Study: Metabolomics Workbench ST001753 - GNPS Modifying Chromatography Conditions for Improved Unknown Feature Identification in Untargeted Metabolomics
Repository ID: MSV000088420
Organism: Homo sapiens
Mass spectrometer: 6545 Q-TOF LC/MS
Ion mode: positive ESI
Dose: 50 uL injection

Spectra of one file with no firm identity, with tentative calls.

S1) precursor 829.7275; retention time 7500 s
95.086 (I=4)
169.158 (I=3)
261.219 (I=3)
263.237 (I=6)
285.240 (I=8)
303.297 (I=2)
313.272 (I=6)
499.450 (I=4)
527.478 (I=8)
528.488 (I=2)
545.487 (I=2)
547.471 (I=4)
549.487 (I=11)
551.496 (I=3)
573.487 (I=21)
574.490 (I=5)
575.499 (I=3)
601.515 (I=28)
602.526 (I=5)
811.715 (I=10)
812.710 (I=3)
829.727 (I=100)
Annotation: Neutral losses: H2O to 811.715. Fragments with one fitting formula: 169.158 C11H21O+. No formula scored well. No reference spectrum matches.

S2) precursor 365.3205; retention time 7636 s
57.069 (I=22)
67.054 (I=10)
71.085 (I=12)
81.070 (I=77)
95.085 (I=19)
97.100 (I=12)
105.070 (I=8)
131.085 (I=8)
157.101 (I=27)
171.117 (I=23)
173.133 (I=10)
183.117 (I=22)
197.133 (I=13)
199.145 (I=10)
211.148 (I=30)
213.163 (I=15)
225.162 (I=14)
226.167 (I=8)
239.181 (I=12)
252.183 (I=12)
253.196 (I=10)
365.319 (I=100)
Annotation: Fragments with one fitting formula: 173.133 C13H17+, 157.101 C12H13+, 105.070 C8H9+, 95.085 C7H11+, 81.070 C6H9+, 71.085 C5H11+, 57.069 C4H9+. Tentative formulas, best first: C27H41+ (score 0.45, explains 62%). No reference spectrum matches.

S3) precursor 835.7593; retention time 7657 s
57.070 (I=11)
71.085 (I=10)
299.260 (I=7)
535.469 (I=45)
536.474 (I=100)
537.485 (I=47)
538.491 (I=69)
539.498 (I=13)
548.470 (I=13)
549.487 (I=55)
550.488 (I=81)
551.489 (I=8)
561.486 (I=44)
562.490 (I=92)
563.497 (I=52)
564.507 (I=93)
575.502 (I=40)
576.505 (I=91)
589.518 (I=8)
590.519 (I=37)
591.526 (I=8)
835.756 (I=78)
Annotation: Ion formula C52H100NO6+; adduct and structure open. The selected precursor is its M+1 isotope peak.

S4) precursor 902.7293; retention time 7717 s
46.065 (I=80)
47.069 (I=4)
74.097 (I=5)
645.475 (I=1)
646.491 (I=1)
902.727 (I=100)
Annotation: Fragments with one fitting formula: 74.097 C4H12N+, 46.065 C2H8N+. No formula scored well. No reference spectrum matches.

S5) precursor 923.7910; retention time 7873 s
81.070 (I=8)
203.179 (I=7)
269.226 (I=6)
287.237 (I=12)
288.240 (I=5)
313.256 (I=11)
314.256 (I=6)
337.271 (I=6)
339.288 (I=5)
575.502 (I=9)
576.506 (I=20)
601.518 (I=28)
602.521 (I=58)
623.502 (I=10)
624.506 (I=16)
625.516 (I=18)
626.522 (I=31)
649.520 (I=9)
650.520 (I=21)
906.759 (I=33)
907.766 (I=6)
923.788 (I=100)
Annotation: Neutral losses: NH3 to 906.759. Fragments with one fitting formula: 81.070 C6H9+. No formula scored well. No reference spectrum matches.

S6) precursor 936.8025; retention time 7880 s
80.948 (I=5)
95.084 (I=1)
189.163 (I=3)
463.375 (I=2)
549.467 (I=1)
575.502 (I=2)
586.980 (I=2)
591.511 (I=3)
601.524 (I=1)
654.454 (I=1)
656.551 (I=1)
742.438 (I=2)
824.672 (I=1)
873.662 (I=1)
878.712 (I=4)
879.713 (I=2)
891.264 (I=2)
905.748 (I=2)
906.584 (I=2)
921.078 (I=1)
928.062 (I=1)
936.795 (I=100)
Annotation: Ion formula probably C60H106NO6+.

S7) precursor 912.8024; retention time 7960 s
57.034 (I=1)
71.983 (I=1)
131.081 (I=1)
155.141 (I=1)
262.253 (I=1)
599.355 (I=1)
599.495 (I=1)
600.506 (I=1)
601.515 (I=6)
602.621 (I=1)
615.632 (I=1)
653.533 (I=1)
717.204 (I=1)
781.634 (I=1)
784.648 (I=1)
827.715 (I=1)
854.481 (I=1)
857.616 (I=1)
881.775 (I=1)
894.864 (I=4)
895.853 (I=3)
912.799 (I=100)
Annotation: Ion formula probably C58H106NO6+.

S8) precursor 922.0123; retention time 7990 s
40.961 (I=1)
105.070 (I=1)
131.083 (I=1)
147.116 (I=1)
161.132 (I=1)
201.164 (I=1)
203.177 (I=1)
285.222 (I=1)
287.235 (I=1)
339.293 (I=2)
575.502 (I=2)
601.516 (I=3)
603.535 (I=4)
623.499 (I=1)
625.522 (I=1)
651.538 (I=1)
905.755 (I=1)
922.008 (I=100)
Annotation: Fragments with one fitting formula: 161.132 C12H17+, 147.116 C11H15+, 105.070 C8H9+. No formula scored well. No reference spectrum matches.

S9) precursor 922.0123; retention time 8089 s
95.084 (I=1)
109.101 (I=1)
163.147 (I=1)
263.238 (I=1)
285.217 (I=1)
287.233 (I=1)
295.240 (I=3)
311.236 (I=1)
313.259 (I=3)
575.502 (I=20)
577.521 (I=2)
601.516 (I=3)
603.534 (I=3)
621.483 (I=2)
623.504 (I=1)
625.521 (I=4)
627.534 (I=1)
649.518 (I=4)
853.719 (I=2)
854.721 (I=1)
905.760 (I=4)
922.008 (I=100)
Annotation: Fragments with one fitting formula: 163.147 C12H19+, 109.101 C8H13+. No formula scored well. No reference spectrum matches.

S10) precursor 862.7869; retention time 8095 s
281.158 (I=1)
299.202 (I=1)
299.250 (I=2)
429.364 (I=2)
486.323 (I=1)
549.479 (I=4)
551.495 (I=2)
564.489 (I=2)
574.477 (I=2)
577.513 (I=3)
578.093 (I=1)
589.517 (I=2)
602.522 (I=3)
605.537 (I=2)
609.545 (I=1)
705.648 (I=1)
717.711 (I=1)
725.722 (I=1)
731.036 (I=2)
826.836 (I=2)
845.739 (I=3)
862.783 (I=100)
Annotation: Ion formula probably C54H104NO6+.

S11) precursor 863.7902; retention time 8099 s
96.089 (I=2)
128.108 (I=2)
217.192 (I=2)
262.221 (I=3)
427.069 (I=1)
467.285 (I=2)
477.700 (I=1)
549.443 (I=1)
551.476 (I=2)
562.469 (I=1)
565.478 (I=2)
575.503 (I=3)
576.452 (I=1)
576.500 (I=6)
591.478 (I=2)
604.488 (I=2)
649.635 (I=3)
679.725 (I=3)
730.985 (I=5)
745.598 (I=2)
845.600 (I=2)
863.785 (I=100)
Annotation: Ion formula probably C54H104NO6+. The selected precursor is its M+1 isotope peak.

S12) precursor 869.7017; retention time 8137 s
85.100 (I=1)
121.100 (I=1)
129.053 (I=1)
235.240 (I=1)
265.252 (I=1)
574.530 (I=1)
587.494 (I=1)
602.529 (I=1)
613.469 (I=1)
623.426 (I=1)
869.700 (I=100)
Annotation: Ion formula C53H98KO6+; adduct and structure open. This ion alone may not settle the call.

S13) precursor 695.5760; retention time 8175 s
161.133 (I=1) C12H17+
327.229 (I=12) C20H32NaO2+
328.232 (I=2)
369.349 (I=1)
695.573 (I=100) C47H76NaO2+ precursor
Annotation: Probably CE 20:4, C47H76O2, as [M+Na]+. Confidence 0.78.

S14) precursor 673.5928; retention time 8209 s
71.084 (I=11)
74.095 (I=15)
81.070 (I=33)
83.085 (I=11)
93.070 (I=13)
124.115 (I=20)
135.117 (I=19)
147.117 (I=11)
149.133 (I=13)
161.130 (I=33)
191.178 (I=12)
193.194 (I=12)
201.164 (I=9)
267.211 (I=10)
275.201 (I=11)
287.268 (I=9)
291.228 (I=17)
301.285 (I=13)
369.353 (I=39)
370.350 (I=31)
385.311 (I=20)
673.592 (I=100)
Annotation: Ion formula probably C47H77O2+.

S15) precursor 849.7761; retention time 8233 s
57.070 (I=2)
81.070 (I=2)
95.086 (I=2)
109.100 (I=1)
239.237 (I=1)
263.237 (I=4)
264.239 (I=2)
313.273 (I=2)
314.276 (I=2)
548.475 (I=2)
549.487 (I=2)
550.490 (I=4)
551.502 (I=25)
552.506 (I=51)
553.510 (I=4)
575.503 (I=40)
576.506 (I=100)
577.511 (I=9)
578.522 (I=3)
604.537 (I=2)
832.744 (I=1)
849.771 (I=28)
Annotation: Ion formula C53H102NO6+; adduct and structure open. The selected precursor is its M+1 isotope peak.

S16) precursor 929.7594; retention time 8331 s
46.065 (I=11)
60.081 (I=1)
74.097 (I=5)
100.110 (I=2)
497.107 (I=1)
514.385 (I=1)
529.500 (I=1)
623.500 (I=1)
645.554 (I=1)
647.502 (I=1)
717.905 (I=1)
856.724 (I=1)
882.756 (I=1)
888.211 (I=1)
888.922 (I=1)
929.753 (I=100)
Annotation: Fragments with one fitting formula: 74.097 C4H12N+, 60.081 C3H10N+, 46.065 C2H8N+. No formula scored well. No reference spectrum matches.

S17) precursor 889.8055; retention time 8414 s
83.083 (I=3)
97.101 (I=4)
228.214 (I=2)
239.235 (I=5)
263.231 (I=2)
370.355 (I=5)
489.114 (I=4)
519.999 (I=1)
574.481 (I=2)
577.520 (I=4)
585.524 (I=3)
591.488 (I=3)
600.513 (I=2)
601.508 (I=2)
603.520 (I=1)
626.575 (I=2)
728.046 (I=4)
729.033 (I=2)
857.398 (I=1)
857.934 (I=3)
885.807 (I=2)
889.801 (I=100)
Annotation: Fragments with one fitting formula: 97.101 C7H13+. No formula scored well. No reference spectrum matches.

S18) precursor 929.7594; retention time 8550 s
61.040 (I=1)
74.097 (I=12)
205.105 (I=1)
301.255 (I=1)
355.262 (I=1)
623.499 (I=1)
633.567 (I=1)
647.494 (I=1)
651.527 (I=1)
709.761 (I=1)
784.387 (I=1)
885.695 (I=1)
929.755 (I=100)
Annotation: Ion formula C59H102NaO6+; adduct and structure open. This ion alone may not settle the call.

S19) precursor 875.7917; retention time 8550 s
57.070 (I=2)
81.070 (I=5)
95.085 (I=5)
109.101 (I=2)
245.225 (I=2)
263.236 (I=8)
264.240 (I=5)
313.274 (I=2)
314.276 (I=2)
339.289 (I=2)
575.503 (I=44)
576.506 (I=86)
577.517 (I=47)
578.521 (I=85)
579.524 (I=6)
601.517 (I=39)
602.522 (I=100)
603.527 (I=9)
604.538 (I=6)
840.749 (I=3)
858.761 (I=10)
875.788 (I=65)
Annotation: Neutral losses: NH3 to 858.761. Fragments with one fitting formula: 95.085 C7H11+. No formula scored well. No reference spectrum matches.

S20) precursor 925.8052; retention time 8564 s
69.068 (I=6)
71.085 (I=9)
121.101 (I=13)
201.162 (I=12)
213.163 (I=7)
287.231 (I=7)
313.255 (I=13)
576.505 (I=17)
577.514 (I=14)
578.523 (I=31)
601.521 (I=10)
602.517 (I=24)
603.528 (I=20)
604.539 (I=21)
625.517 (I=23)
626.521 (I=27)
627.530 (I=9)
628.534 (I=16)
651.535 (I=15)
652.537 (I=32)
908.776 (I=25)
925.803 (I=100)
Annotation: Neutral losses: NH3 to 908.776. Fragments with one fitting formula: 121.101 C9H13+, 71.085 C5H11+. No formula scored well. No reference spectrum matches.

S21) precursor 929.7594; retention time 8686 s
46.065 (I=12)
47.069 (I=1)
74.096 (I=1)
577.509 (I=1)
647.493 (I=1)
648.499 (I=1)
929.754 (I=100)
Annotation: Fragments with one fitting formula: 74.096 C4H12N+, 46.065 C2H8N+. No formula scored well. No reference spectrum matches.

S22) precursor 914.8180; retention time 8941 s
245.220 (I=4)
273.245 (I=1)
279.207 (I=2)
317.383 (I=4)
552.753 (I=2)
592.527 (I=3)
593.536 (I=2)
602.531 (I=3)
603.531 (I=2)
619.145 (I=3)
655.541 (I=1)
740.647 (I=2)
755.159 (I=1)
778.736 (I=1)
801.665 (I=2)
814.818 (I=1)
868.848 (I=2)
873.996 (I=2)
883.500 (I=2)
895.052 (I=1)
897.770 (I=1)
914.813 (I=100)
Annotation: Ion formula probably C58H108NO6+.

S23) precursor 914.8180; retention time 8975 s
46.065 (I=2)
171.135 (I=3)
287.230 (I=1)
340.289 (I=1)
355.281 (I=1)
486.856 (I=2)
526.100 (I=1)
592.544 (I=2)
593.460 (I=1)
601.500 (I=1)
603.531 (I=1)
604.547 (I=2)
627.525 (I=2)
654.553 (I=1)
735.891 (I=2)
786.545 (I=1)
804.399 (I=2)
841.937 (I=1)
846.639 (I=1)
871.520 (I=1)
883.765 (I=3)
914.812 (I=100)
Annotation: Ion formula probably C58H108NO6+.

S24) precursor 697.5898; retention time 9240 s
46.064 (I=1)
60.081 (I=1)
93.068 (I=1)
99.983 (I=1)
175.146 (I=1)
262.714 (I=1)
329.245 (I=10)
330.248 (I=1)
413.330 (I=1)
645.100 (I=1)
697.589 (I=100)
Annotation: Ion formula probably C44H77N2O4+.
